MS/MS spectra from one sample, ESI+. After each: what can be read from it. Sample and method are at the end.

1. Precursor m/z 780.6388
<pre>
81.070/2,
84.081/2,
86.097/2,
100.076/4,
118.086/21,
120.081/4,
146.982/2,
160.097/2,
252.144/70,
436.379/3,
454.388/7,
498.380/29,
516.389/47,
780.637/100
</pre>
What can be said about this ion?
Tentative composition C46H86NO8+. (p = 0.62). Observed at 6.8 min.
Annotated peaks: 100.076 C5H10NO+; 118.086 C5H12NO2+; 120.081 C8H10N+; 252.144 C10H22NO6+; 436.379 C27H50NO3+; 454.388 C27H52NO4+; 498.380 C28H52NO6+; 516.389 C28H54NO7+; 780.637 precursor

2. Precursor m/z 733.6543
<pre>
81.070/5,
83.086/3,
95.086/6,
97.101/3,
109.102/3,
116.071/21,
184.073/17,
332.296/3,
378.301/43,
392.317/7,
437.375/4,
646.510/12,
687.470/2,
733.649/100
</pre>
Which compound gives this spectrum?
Small ions: 116.071 C5H10NO2+, 109.102 C8H13+, 97.101 C7H13+, 95.086 C7H11+, 83.086 C6H11+, 81.070 C6H9+. Formula: undetermined. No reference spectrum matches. Observed at 6.8 min.

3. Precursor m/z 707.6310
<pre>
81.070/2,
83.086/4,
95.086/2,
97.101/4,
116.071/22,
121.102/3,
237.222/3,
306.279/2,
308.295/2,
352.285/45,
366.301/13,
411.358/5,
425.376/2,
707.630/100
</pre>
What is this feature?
Small ions: 121.102 C9H13+, 116.071 C5H10NO2+, 97.101 C7H13+, 83.086 C6H11+. Tentative formulas, best first: C43H83N2O5+ (100% of fragment height). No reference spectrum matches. Observed at 6.8 min.

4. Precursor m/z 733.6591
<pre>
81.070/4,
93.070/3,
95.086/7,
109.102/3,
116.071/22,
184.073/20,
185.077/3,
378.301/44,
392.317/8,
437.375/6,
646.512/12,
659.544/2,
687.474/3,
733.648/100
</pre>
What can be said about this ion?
Small ions: 116.071 C5H10NO2+, 109.102 C8H13+, 95.086 C7H11+, 93.070 C7H9+, 81.070 C6H9+. Formula: undetermined. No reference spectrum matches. Observed at 6.8 min.

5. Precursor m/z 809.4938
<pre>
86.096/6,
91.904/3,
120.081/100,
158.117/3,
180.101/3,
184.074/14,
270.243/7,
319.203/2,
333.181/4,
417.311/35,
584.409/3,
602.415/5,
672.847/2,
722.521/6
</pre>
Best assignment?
Small ions: 120.081 C8H10N+, 86.096 C5H12N+. Commonly read as 120.081 (phenylalanine immonium), though other structures fit. Formula: undetermined. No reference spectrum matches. Observed at 6.8 min.

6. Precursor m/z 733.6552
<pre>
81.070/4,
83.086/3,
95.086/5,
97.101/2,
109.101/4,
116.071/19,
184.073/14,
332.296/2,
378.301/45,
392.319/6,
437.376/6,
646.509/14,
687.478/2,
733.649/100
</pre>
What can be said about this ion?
Small ions: 116.071 C5H10NO2+, 109.101 C8H13+, 97.101 C7H13+, 95.086 C7H11+, 83.086 C6H11+, 81.070 C6H9+. Formula: undetermined. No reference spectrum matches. Observed at 6.8 min.

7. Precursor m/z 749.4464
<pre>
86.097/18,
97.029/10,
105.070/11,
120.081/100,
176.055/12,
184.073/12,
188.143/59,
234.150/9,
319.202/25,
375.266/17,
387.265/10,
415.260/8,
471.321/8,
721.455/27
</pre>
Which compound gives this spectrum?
Small ions: 120.081 C8H10N+, 105.070 C8H9+, 97.029 C5H5O2+, 86.097 C5H12N+. Commonly read as 120.081 (phenylalanine immonium), though other structures fit. Formula: undetermined. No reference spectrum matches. Observed at 6.8 min.

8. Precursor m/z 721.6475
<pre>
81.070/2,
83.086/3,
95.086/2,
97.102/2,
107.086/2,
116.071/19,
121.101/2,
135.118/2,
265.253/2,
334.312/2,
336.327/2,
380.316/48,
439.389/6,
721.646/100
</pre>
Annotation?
Small ions: 116.071 C5H10NO2+, 97.102 C7H13+, 83.086 C6H11+, 81.070 C6H9+. Tentative formulas, best first: C44H85N2O5+ (94% of fragment height). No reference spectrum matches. Observed at 6.8 min.

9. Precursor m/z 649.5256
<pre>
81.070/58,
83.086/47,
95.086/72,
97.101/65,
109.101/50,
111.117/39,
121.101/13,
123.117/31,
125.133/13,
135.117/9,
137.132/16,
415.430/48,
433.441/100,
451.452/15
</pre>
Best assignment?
C36H73O9+; most likely C36H72O9 as [M+H]+. No structure assigned. Likely class: Fatty Acyls. (p = 0.99). Observed at 6.9 min.
Annotated peaks: 81.070 C6H9+; 83.086 C6H11+; 95.086 C7H11+; 97.101 C7H13+; 109.101 C8H13+; 111.117 C8H15+; 121.101 C9H13+; 123.117 C9H15+; 125.133 C9H17+; 135.117 C10H15+; 137.132 C10H17+; 451.452 C30H59O2+
Candidates for C36H72O9 [M+H]+, with the chance of each: 1-(O-glucopyranosyl)-(1,3R,27S,29R)-triacontanetetrol, CC(O)CC(O)CCCCCCCCCCCCCCCCCCCCCCCC(O)CCOC1OC(CO)C(O)C(O)C1O, p=0.53; something else, p=0.47

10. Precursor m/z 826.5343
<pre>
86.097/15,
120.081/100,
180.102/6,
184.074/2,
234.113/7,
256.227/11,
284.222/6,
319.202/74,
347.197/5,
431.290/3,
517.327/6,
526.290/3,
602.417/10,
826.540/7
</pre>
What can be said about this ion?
Small ions: 120.081 C8H10N+, 86.097 C5H12N+. Commonly read as 120.081 (phenylalanine immonium), though other structures fit. Formula: undetermined. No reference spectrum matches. Observed at 6.9 min.

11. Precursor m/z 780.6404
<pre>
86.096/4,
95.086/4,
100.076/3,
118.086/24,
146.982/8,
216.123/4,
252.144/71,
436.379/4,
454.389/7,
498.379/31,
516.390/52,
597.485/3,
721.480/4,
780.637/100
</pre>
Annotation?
Small ions: 118.086 C5H12NO2+, 95.086 C7H11+, 86.096 C5H12N+. Formula: undetermined. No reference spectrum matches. Observed at 6.9 min.

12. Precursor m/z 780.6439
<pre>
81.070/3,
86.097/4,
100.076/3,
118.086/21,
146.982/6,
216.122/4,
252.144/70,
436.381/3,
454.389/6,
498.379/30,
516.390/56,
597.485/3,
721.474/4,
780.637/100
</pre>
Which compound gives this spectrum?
Small ions: 118.086 C5H12NO2+, 86.097 C5H12N+. Formula: undetermined. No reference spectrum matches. Observed at 6.9 min.

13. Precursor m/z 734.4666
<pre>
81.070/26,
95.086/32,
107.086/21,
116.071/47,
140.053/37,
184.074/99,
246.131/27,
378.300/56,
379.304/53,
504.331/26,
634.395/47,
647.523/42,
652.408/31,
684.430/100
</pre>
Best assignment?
Small ions: 116.071 C5H10NO2+, 107.086 C8H11+, 95.086 C7H11+, 81.070 C6H9+. Formula: undetermined. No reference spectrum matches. Observed at 6.9 min.

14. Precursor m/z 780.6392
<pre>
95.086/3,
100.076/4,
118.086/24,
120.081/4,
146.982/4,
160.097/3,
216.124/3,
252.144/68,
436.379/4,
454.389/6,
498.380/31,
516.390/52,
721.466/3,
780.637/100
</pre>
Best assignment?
Tentative composition C46H86NO8+. (p = 0.62). Observed at 6.9 min.
Annotated peaks: 95.086 C7H11+; 100.076 C5H10NO+; 118.086 C5H12NO2+; 120.081 C8H10N+; 160.097 C7H14NO3+; 252.144 C10H22NO6+; 436.379 C27H50NO3+; 454.389 C27H52NO4+; 498.380 C28H52NO6+; 516.390 C28H54NO7+; 780.637 precursor

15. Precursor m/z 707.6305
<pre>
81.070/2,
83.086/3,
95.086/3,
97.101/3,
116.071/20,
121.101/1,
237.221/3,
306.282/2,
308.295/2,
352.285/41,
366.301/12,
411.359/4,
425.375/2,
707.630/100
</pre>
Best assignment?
Small ions: 116.071 C5H10NO2+, 97.101 C7H13+, 95.086 C7H11+, 83.086 C6H11+. Tentative formulas, best first: C43H83N2O5+ (96% of fragment height). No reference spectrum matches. Observed at 6.9 min.

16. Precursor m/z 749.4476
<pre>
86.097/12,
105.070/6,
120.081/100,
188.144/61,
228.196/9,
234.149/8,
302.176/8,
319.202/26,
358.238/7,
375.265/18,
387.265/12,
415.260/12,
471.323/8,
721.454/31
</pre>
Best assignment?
C42H61N4O8+; most likely C42H60N4O8 as [M+H]+. No structure assigned. Likely class: Peptidomimetics. A better scan would help confirm this. (p = 0.82). Observed at 6.9 min.
Annotated peaks: 86.097 C5H12N+; 105.070 C8H9+; 120.081 C8H10N+; 188.144 C13H18N+; 228.196 C13H26NO2+; 234.149 C14H20NO2+; 302.176 C18H24NO3+; 319.202 C18H27N2O3+; 358.238 C22H32NO3+; 375.265 C22H35N2O3+; 387.265 C23H35N2O3+; 415.260 C24H35N2O4+; 471.323 C28H43N2O4+; 721.454 C41H61N4O7+ loss of CO

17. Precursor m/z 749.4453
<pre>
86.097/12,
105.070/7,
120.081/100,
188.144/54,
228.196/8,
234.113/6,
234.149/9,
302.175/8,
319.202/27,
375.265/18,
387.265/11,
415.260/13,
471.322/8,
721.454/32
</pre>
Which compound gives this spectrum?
C42H61N4O8+; most likely C42H60N4O8 as [M+H]+. No structure assigned. A better scan would help confirm this. (p = 0.71). Observed at 6.9 min.
Annotated peaks: 86.097 C5H12N+; 105.070 C8H9+; 120.081 C8H10N+; 188.144 C13H18N+; 228.196 C13H26NO2+; 234.113 C13H16NO3+; 234.149 C14H20NO2+; 302.175 C18H24NO3+; 319.202 C18H27N2O3+; 375.265 C22H35N2O3+; 387.265 C23H35N2O3+; 415.260 C24H35N2O4+; 471.322 C28H43N2O4+; 721.454 C41H61N4O7+ loss of CO

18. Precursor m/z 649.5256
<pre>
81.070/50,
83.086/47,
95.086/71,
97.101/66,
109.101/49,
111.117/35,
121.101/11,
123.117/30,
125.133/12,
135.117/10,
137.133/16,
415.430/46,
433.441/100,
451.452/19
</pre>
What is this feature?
C36H73O9+; most likely C36H72O9 as [M+H]+. No structure assigned. Likely class: Fatty Acyls. (p = 0.99). Observed at 7.0 min.
Annotated peaks: 81.070 C6H9+; 83.086 C6H11+; 95.086 C7H11+; 97.101 C7H13+; 109.101 C8H13+; 111.117 C8H15+; 121.101 C9H13+; 123.117 C9H15+; 125.133 C9H17+; 135.117 C10H15+; 137.133 C10H17+; 451.452 C30H59O2+
Candidates for C36H72O9 [M+H]+, with the chance of each: 1-(O-glucopyranosyl)-(1,3R,27S,29R)-triacontanetetrol, CC(O)CC(O)CCCCCCCCCCCCCCCCCCCCCCCC(O)CCOC1OC(CO)C(O)C(O)C1O, p=0.53; something else, p=0.47

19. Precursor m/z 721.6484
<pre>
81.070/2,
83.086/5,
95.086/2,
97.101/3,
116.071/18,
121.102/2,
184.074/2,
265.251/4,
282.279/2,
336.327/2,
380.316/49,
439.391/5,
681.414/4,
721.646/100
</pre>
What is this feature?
Small ions: 116.071 C5H10NO2+, 97.101 C7H13+, 83.086 C6H11+. Tentative formulas, best first: C44H85N2O5+ (87% of fragment height). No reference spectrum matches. Observed at 7.0 min.

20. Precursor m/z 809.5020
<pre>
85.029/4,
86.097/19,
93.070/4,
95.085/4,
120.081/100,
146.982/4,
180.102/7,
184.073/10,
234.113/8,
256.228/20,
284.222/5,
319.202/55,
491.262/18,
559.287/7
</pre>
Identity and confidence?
Small ions: 120.081 C8H10N+, 86.097 C5H12N+. Commonly read as 120.081 (phenylalanine immonium), though other structures fit. Formula: undetermined. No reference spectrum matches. Observed at 7.0 min.

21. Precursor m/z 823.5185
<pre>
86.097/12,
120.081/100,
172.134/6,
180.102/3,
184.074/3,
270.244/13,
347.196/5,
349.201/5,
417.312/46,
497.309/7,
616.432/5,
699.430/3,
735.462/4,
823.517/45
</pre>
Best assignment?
Small ions: 172.134 C9H18NO2+, 120.081 C8H10N+, 86.097 C5H12N+. Commonly read as 120.081 (phenylalanine immonium), though other structures fit. Formula: undetermined. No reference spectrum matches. Observed at 7.0 min.

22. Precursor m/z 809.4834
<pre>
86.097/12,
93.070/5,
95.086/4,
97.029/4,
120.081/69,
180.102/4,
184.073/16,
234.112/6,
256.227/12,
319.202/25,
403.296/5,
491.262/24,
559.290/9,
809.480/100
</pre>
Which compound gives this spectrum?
Small ions: 120.081 C8H10N+, 97.029 C5H5O2+, 95.086 C7H11+, 93.070 C7H9+, 86.097 C5H12N+. Commonly read as 120.081 (phenylalanine immonium), though other structures fit. Formula: undetermined. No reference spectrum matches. Observed at 7.0 min.

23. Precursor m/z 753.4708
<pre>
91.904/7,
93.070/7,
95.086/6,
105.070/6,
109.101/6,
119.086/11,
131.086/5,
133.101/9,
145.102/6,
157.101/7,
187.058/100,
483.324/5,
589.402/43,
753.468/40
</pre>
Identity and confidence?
C46H66NaO7+; most likely C46H66O7 as [M+Na]+. No structure assigned. Likely class: Prenol lipids. (p = 0.71). Observed at 7.0 min.
Annotated peaks: 93.070 C7H9+; 95.086 C7H11+; 105.070 C8H9+; 109.101 C8H13+; 119.086 C9H11+; 131.086 C10H11+; 133.101 C10H13+; 145.102 C11H13+; 157.101 C12H13+; 187.058 C6H12NaO5+; 589.402 C40H54NaO2+; 753.468 precursor
Candidates for C46H66O7 [M+Na]+, with the chance of each: Myxoxanthophyll, CC(C=CC=C(C)C=CC=C(C)C=CC(OC1OC(C)C(O)C(O)C1O)C(C)(C)O)=CC=CC=C(C)C=CC=C(C)C=CC1=C(C)CC(O)CC1(C)C, p=0.13; something else, p=0.87

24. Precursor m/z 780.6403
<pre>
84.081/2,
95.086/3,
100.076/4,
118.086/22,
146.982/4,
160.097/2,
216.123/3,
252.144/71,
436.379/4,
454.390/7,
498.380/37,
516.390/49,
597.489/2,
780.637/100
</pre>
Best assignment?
Small ions: 118.086 C5H12NO2+, 100.076 C5H10NO+. Formula: undetermined. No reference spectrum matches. Observed at 7.0 min.

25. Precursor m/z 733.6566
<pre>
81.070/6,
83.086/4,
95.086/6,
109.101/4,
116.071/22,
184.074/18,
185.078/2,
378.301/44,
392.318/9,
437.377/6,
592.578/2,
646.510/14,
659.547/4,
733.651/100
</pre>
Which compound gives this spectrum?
Small ions: 116.071 C5H10NO2+, 109.101 C8H13+, 95.086 C7H11+, 83.086 C6H11+, 81.070 C6H9+. Formula: undetermined. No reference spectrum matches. Observed at 7.0 min.

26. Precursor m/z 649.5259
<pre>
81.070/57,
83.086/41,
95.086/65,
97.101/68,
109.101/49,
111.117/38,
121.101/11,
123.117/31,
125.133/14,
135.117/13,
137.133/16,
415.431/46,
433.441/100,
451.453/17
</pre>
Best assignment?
C36H73O9+; most likely C36H72O9 as [M+H]+. No structure assigned. Likely class: Fatty Acyls. (p = 0.99). Observed at 7.1 min.
Annotated peaks: 81.070 C6H9+; 83.086 C6H11+; 95.086 C7H11+; 97.101 C7H13+; 109.101 C8H13+; 111.117 C8H15+; 121.101 C9H13+; 123.117 C9H15+; 125.133 C9H17+; 135.117 C10H15+; 137.133 C10H17+; 451.453 C30H59O2+
Candidates for C36H72O9 [M+H]+, with the chance of each: 1-(O-glucopyranosyl)-(1,3R,27S,29R)-triacontanetetrol, CC(O)CC(O)CCCCCCCCCCCCCCCCCCCCCCCC(O)CCOC1OC(CO)C(O)C(O)C1O, p=0.53; something else, p=0.47

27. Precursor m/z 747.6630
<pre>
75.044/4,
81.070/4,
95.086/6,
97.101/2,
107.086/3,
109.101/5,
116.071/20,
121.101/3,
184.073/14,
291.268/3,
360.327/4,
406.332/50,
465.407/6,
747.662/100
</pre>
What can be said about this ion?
Small ions: 121.101 C9H13+, 116.071 C5H10NO2+, 109.101 C8H13+, 107.086 C8H11+, 95.086 C7H11+, 81.070 C6H9+, 75.044 C3H7O2+. Tentative formulas, best first: C46H87N2O5+ (91% of fragment height). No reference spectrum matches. Observed at 7.1 min.

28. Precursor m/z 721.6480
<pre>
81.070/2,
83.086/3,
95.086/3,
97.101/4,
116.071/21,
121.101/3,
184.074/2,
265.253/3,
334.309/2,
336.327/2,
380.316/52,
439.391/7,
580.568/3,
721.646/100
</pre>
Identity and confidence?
Small ions: 121.101 C9H13+, 116.071 C5H10NO2+, 97.101 C7H13+, 95.086 C7H11+, 83.086 C6H11+. Tentative formulas, best first: C44H85N2O5+ (100% of fragment height). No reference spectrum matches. Observed at 7.1 min.

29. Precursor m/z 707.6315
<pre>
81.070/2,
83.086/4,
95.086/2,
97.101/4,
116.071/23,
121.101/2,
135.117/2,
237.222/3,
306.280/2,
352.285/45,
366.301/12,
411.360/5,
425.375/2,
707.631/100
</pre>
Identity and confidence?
Small ions: 116.071 C5H10NO2+, 97.101 C7H13+, 83.086 C6H11+. Tentative formulas, best first: C43H83N2O5+ (100% of fragment height). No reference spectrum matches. Observed at 7.1 min.

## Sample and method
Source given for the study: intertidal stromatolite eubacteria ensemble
MS platform: Q Exactive
Preparation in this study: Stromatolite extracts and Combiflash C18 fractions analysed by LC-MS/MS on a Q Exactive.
Material: stromatolite
Flag: 7
Setting: intertidal pool
Data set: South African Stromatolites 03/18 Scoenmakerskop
